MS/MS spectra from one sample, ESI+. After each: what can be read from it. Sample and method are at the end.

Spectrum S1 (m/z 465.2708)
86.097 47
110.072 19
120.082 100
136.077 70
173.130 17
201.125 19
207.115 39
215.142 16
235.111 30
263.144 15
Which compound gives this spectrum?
Fragments with one fitting formula: 86.097 C5H12N+. Possible markers: 86.097 (leucine or isoleucine immonium). Formula: undetermined. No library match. RT 3.5 min.

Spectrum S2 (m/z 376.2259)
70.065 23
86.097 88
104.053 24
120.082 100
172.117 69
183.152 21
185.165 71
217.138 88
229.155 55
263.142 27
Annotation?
Ion formula probably C20H30N3O4+. Another ion of the same compound would help confirm this. Estimated probability 0.71. RT 3.7 min.
Assigned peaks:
- 70.065 = C4H8N+
- 86.097 = C5H12N+
- 183.152 = C10H19N2O+
- 185.165 = C10H21N2O+
- 229.155 = C11H21N2O3+
- 263.142 = C14H19N2O3+

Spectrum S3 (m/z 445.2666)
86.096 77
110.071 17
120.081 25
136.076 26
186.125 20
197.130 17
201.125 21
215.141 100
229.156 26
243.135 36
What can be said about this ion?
Ion C20H37N4O7+, likely [M+H]+ of C20H36N4O7; structure open. Estimated probability 0.82. RT 3.3 min.
Assigned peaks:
- 86.096 = C5H12N+
- 110.071 = C5H8N3+
- 136.076 = C8H10NO+
- 186.125 = C8H16N3O2+
- 197.130 = C10H17N2O2+
- 201.125 = C9H17N2O3+
- 215.141 = C10H19N2O3+
- 229.156 = C11H21N2O3+
- 243.135 = C11H19N2O4+

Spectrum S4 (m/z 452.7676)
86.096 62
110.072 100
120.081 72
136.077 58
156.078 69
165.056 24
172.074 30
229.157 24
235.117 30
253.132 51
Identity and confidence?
Fragments with one fitting formula: 86.096 C5H12N+. Possible markers: 86.096 (leucine or isoleucine immonium). Formula: undetermined. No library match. RT 3.6 min.

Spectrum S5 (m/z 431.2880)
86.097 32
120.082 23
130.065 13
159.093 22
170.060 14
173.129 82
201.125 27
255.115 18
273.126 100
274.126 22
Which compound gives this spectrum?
Ion C20H39N4O6+, likely [M+H]+ of C20H38N4O6; structure open. Estimated probability 0.93. RT 3.8 min.
Assigned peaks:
- 86.097 = C5H12N+
- 130.065 = C9H8N+
- 159.093 = C10H11N2+
- 170.060 = C11H8NO+
- 173.129 = C8H17N2O2+
- 201.125 = C9H17N2O3+

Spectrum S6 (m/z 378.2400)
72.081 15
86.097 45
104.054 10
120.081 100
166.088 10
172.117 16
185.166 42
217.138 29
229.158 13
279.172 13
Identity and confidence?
[M+H]+ of C20H31N3O4; a weak lead is Val-Ile-Phe, CCC(C)C(NC(=O)C(N)C(C)C)C(=O)NC(Cc1ccccc1)C(=O)O or something close to it. Class: Polypeptides. Estimated probability 0.52. RT 3.8 min.
Assigned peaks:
- 72.081 = C4H10N+
- 86.097 = C5H12N+
- 166.088 = C9H12NO2+
- 185.166 = C10H21N2O+
- 279.172 = C15H23N2O3+ loss of C5H9NO
Possible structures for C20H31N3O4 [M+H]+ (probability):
- Val-Leu-Phe, CC(C)CC(NC(=O)C(N)C(C)C)C(=O)NC(Cc1ccccc1)C(=O)O 19%
- Val-Ile-Phe, CCC(C)C(NC(=O)C(N)C(C)C)C(=O)NC(Cc1ccccc1)C(=O)O 8%
- something else 73%

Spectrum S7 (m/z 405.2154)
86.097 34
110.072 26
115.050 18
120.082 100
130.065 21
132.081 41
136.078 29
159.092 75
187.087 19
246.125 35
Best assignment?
Ion C20H29N4O5+, likely [M+H]+ of C20H28N4O5; structure open. Estimated probability 0.82. RT 3.8 min.
Assigned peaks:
- 86.097 = C5H12N+
- 110.072 = C5H8N3+
- 115.050 = C4H7N2O2+
- 130.065 = C9H8N+
- 132.081 = C9H10N+
- 159.092 = C10H11N2+
- 187.087 = C11H11N2O+
- 246.125 = C13H16N3O2+
Possible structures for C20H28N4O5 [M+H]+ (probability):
- CCC(C)C(NC(=O)C(Cc1c[nH]c2ccccc12)NC(=O)C(N)CO)C(=O)O 11%
- CC(C)CC(NC(=O)C(Cc1c[nH]c2ccccc12)NC(=O)C(N)CO)C(=O)O 3%
- something else 86%

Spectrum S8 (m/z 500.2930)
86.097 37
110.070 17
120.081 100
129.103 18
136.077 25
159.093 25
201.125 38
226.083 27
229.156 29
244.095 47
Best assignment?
Fragments with one fitting formula: 86.097 C5H12N+. Possible markers: 86.097 (leucine or isoleucine immonium). Formula: undetermined. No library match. RT 3.8 min.

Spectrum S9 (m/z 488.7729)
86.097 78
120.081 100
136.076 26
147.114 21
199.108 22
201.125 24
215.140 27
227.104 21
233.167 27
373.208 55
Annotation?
Fragments with one fitting formula: 86.097 C5H12N+. Possible markers: 86.097 (leucine or isoleucine immonium). Formula: undetermined. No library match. RT 3.6 min.

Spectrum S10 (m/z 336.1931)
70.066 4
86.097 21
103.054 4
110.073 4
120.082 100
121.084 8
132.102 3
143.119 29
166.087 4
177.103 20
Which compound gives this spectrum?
[M+H]+ of C17H25N3O4; a weak lead is Gly-Leu-Phe, CC(C)CC(NC(=O)CN)C(=O)NC(Cc1ccccc1)C(=O)O or something close to it. Estimated probability 0.51. RT 3.6 min.
Assigned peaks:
- 70.066 = C4H8N+
- 86.097 = C5H12N+
- 103.054 = C8H7+
- 143.119 = C7H15N2O+
- 177.103 = C10H13N2O+
Possible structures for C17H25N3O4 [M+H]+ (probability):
- Gly-Leu-Phe, CC(C)CC(NC(=O)CN)C(=O)NC(Cc1ccccc1)C(=O)O 29%
- Gly-Phe-Leu, CC(C)CC(NC(=O)C(Cc1ccccc1)NC(=O)CN)C(=O)O 5%
- Gly-Phe-Ile, CCC(C)C(NC(=O)C(Cc1ccccc1)NC(=O)CN)C(=O)O 5%
- Gly-Ile-Phe, CCC(C)C(NC(=O)CN)C(=O)NC(Cc1ccccc1)C(=O)O 5%
- something else 56%

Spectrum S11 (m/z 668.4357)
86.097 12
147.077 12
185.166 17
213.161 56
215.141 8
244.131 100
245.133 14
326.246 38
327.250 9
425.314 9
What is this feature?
Ion C32H58N7O8+, likely [M+H]+ of C32H57N7O8; structure open. Estimated probability 0.90. RT 3.6 min.
Assigned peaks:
- 86.097 = C5H12N+
- 147.077 = C5H11N2O3+
- 185.166 = C10H21N2O+
- 213.161 = C11H21N2O2+
- 215.141 = C10H19N2O3+
- 326.246 = C17H32N3O3+

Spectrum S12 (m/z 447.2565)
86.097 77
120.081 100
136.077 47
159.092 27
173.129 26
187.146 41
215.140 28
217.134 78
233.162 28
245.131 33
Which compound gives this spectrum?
Fragments with one fitting formula: 86.097 C5H12N+. Possible markers: 86.097 (leucine or isoleucine immonium). Formula: undetermined. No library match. RT 3.6 min.

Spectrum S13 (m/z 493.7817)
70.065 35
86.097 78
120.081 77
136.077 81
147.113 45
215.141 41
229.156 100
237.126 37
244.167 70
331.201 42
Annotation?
Fragments with one fitting formula: 86.097 C5H12N+, 70.065 C4H8N+. Possible markers: 86.097 (leucine or isoleucine immonium), 70.065 (proline immonium). Formula: undetermined. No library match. RT 3.4 min.

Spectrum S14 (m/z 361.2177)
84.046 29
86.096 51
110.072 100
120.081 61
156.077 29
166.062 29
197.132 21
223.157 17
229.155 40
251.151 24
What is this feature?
Ion formula probably C16H30N3O6+. The selected precursor is its M+1 isotope peak. Estimated probability 0.68. RT 3.6 min.

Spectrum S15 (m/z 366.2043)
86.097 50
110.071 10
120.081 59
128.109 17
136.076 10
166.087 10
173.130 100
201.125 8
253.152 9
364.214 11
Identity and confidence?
[M+H]+ of C18H27N3O5; a weak lead is Ser-Leu-Phe, CC(C)CC(NC(=O)C(N)CO)C(=O)NC(Cc1ccccc1)C(=O)O or something close to it. Class: Polypeptides. Estimated probability 0.52. RT 3.6 min.
Assigned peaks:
- 86.097 = C5H12N+
- 110.071 = C5H8N3+
- 128.109 = C7H14NO+
- 136.076 = C8H10NO+
- 166.087 = C9H12NO2+
- 173.130 = C8H17N2O2+
- 201.125 = C9H17N2O3+
Possible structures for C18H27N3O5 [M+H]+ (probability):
- Ser-Leu-Phe, CC(C)CC(NC(=O)C(N)CO)C(=O)NC(Cc1ccccc1)C(=O)O 26%
- Ser-Ile-Phe, CCC(C)C(NC(=O)C(N)CO)C(=O)NC(Cc1ccccc1)C(=O)O 7%
- something else 67%

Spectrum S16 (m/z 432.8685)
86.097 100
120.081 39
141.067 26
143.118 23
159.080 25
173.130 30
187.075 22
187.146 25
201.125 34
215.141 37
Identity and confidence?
Fragments with one fitting formula: 86.097 C5H12N+. Possible markers: 86.097 (leucine or isoleucine immonium). Formula: undetermined. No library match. RT 3.5 min.

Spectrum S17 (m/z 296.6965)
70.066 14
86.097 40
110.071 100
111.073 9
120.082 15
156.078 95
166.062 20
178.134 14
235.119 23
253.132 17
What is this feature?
Fragments with one fitting formula: 86.097 C5H12N+, 70.066 C4H8N+. Possible markers: 86.097 (leucine or isoleucine immonium). Formula: undetermined. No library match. RT 3.4 min.

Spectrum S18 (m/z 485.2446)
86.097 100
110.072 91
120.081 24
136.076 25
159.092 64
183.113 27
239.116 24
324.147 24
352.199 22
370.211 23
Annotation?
Fragments with one fitting formula: 86.097 C5H12N+. Possible markers: 86.097 (leucine or isoleucine immonium). Formula: undetermined. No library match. RT 3.5 min.

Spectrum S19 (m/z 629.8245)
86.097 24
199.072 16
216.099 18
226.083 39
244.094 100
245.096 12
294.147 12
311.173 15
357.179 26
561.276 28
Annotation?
Fragments with one fitting formula: 86.097 C5H12N+. Possible markers: 86.097 (leucine or isoleucine immonium). Formula: undetermined. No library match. RT 3.5 min.

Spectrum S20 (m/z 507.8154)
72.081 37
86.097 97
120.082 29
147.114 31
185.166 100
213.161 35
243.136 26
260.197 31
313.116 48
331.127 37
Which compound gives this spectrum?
Fragments with one fitting formula: 86.097 C5H12N+, 72.081 C4H10N+. Formula: undetermined. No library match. RT 3.6 min.

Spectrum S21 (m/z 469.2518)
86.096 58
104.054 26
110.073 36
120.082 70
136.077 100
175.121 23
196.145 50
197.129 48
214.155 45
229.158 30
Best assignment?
Fragments with one fitting formula: 86.096 C5H12N+. Possible markers: 86.096 (leucine or isoleucine immonium). Formula: undetermined. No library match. RT 3.5 min.

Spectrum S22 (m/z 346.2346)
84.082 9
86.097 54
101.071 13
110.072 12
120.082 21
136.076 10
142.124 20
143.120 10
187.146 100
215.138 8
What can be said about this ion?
[M+H]+ of C16H31N3O5; a weak lead is Thr-Leu-Ile, CCC(C)C(NC(=O)C(CC(C)C)NC(=O)C(N)C(C)O)C(=O)O or something close to it. Estimated probability 0.50. RT 3.3 min.
Assigned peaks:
- 84.082 = C5H10N+
- 86.097 = C5H12N+
- 101.071 = C4H9N2O+
- 110.072 = C5H8N3+
- 136.076 = C8H10NO+
- 142.124 = C8H16NO+
- 187.146 = C9H19N2O2+
- 215.138 = C10H19N2O3+
Possible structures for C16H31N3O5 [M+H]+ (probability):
- Thr-Ile-Leu, CCC(C)C(NC(=O)C(N)C(C)O)C(=O)NC(CC(C)C)C(=O)O 10%
- Thr-Ile-Ile, CCC(C)C(NC(=O)C(NC(=O)C(N)C(C)O)C(C)CC)C(=O)O 8%
- Thr-Leu-Ile, CCC(C)C(NC(=O)C(CC(C)C)NC(=O)C(N)C(C)O)C(=O)O 5%
- Thr-Leu-Leu, CC(C)CC(NC(=O)C(CC(C)C)NC(=O)C(N)C(C)O)C(=O)O 4%
- something else 73%

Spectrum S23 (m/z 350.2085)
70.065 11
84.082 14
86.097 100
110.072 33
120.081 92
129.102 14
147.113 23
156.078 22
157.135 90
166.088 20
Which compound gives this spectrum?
Ion C18H28N3O4+, likely [M+H]+ of C18H27N3O4; structure open. A better scan would help confirm this. Estimated probability 0.92. RT 3.6 min.
Assigned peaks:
- 70.065 = C4H8N+
- 84.082 = C5H10N+
- 86.097 = C5H12N+
- 110.072 = C5H8N3+
- 129.102 = C6H13N2O+
- 147.113 = C6H15N2O2+
- 156.078 = C6H10N3O2+
- 157.135 = C8H17N2O+
- 166.088 = C9H12NO2+

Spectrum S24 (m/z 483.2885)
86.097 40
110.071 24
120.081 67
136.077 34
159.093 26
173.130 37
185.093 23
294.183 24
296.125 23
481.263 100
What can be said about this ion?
Fragments with one fitting formula: 86.097 C5H12N+. Possible markers: 86.097 (leucine or isoleucine immonium). Formula: undetermined. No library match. RT 3.4 min.

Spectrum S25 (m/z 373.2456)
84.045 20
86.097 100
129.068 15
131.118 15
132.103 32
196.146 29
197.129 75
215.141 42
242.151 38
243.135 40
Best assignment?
Ion C17H33N4O5+, likely [M+H]+ of C17H32N4O5; structure open. Estimated probability 0.84. RT 3.4 min.
Assigned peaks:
- 84.045 = C4H6NO+
- 86.097 = C5H12N+
- 129.068 = C5H9N2O2+
- 131.118 = C6H15N2O+
- 132.103 = C6H14NO2+
- 196.146 = C10H18N3O+
- 197.129 = C10H17N2O2+
- 215.141 = C10H19N2O3+
- 242.151 = C11H20N3O3+
- 243.135 = C11H19N2O4+

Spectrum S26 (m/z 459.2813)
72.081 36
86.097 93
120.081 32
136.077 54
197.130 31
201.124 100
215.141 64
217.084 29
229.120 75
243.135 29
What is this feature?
Ion C21H39N4O7+, likely [M+H]+ of C21H38N4O7; structure open. Estimated probability 0.87. RT 3.4 min.
Assigned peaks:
- 72.081 = C4H10N+
- 86.097 = C5H12N+
- 136.077 = C8H10NO+
- 197.130 = C10H17N2O2+
- 201.124 = C9H17N2O3+
- 215.141 = C10H19N2O3+
- 217.084 = C8H13N2O5+
- 229.120 = C10H17N2O4+
- 243.135 = C11H19N2O4+

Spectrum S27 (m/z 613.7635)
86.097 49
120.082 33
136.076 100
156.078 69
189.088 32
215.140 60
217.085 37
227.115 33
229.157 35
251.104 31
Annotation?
Fragments with one fitting formula: 86.097 C5H12N+. Possible markers: 86.097 (leucine or isoleucine immonium). Formula: undetermined. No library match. RT 3.8 min.

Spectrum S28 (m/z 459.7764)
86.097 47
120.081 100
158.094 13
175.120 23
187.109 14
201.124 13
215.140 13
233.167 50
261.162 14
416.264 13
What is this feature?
Fragments with one fitting formula: 86.097 C5H12N+. Possible markers: 86.097 (leucine or isoleucine immonium). Formula: undetermined. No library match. RT 3.8 min.

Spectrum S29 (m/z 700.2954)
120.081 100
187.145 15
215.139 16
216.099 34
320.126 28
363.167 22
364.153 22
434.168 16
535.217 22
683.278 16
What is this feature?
Ranked ion formulas (unconfirmed): C31H46N3O15+ 0.24. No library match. RT 3.7 min.

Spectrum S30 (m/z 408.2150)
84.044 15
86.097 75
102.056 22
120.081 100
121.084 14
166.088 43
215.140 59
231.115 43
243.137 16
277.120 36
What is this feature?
Ion C20H30N3O6+, likely [M+H]+ of C20H29N3O6; structure open. Estimated probability 0.98. RT 3.6 min.
Assigned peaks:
- 84.044 = C4H6NO+
- 86.097 = C5H12N+
- 102.056 = C4H8NO2+
- 166.088 = C9H12NO2+
- 215.140 = C10H19N2O3+
- 231.115 = C13H15N2O2+
- 243.137 = C11H19N2O4+
- 277.120 = C14H17N2O4+
Possible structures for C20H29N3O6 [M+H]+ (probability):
- Ile-Glu-Phe, CCC(C)C(N)C(=O)NC(CCC(=O)O)C(=O)NC(Cc1ccccc1)C(=O)O 17%
- Leu-Glu-Phe, CC(C)CC(N)C(=O)NC(CCC(=O)O)C(=O)NC(Cc1ccccc1)C(=O)O 13%
- something else 70%

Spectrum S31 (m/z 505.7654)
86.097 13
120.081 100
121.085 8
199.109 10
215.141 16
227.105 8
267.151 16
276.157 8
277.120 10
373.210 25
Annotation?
Fragments with one fitting formula: 86.097 C5H12N+. Formula: undetermined. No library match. RT 3.7 min.

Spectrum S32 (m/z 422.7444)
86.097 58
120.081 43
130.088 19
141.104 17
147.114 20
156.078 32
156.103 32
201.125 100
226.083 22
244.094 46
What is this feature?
Fragments with one fitting formula: 141.104 C7H13N2O+, 86.097 C5H12N+. Possible markers: 86.097 (leucine or isoleucine immonium). Formula: undetermined. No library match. RT 3.6 min.

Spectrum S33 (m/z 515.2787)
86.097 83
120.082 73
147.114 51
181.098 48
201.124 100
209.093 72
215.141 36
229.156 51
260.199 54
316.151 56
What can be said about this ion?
Fragments with one fitting formula: 86.097 C5H12N+. Possible markers: 86.097 (leucine or isoleucine immonium). Formula: undetermined. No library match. RT 3.7 min.

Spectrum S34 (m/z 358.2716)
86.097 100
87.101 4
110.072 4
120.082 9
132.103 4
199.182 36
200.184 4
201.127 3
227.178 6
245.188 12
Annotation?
Ion C18H36N3O4+, likely [M+H]+ of C18H35N3O4; structure open. Estimated probability 0.95. RT 3.7 min.
Assigned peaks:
- 86.097 = C5H12N+
- 110.072 = C5H8N3+
- 199.182 = C11H23N2O+
- 227.178 = C12H23N2O2+
- 245.188 = C12H25N2O3+
Possible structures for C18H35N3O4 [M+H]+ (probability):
- Leu-leu-leu, CC(C)CC(N)C(=O)NC(CC(C)C)C(=O)NC(CC(C)C)C(=O)O 15%
- Ile-Ile-Ile, CCC(C)C(N)C(=O)NC(C(=O)NC(C(=O)O)C(C)CC)C(C)CC 4%
- something else 81%

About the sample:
Sample origin: Mus musculus
Instrument: maXis
Study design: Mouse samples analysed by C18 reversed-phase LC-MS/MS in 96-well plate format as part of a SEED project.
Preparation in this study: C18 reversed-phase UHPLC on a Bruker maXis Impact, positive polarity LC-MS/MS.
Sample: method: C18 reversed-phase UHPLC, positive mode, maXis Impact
Title: SEED - select analysis files
MassIVE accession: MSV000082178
